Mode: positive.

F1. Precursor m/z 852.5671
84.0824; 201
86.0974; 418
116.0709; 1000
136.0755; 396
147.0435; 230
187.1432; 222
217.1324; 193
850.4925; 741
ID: Fragments with one fitting formula: 136.0755 C8H10NO+, 116.0709 C5H10NO2+. Possible markers: 136.0755 (tyrosine immonium). It comes off at 4.6 min.

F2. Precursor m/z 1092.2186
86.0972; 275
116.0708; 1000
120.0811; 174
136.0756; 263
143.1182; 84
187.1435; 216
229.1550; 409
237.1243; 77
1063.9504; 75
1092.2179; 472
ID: Fragments with one fitting formula: 143.1182 C7H15N2O+, 136.0756 C8H10NO+, 120.0811 C8H10N+, 116.0708 C5H10NO2+. Possible markers: 136.0756 (tyrosine immonium), 120.0811 (phenylalanine immonium). It comes off at 4.8 min.

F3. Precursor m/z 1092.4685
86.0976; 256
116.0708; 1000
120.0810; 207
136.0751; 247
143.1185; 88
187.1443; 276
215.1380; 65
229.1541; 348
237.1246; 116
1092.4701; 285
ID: Fragments with one fitting formula: 143.1185 C7H15N2O+, 120.0810 C8H10N+, 116.0708 C5H10NO2+. Possible markers: 120.0810 (phenylalanine immonium). It comes off at 4.8 min.

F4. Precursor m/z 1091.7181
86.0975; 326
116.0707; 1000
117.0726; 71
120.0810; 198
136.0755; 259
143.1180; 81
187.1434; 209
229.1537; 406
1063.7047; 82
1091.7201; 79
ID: Fragments with one fitting formula: 143.1180 C7H15N2O+, 136.0755 C8H10NO+, 120.0810 C8H10N+, 116.0707 C5H10NO2+. Possible markers: 136.0755 (tyrosine immonium), 120.0810 (phenylalanine immonium). It comes off at 4.8 min.

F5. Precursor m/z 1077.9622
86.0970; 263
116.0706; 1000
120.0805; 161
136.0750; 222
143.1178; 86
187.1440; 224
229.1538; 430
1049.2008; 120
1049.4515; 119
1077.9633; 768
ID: Fragments with one fitting formula: 143.1178 C7H15N2O+, 120.0805 C8H10N+, 116.0706 C5H10NO2+, 86.0970 C5H12N+. Possible markers: 120.0805 (phenylalanine immonium), 86.0970 (leucine or isoleucine immonium). It comes off at 4.8 min.

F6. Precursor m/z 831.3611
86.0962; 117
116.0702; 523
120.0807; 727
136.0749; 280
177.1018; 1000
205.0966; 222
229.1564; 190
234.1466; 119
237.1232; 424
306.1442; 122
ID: Fragments with one fitting formula: 120.0807 C8H10N+, 116.0702 C5H10NO2+, 86.0962 C5H12N+. Possible markers: 120.0807 (phenylalanine immonium). It comes off at 4.8 min.

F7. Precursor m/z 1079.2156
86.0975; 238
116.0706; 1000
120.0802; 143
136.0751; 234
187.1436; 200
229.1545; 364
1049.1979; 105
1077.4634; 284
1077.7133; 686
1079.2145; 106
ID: Fragments with one fitting formula: 120.0802 C8H10N+, 116.0706 C5H10NO2+. It comes off at 4.8 min.

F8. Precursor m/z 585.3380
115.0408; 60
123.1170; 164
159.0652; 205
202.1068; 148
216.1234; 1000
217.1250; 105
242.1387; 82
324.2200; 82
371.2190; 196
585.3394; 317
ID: Fragments with one fitting formula: 159.0652 C7H11O4+, 123.1170 C9H15+. It comes off at 5.2 min.

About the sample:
Organism or sample type: Solanum tuberosum
Instrument: maXis
Preparation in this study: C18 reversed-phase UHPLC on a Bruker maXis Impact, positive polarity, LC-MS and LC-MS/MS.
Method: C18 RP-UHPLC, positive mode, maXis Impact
Title: Food potato 2018
MassIVE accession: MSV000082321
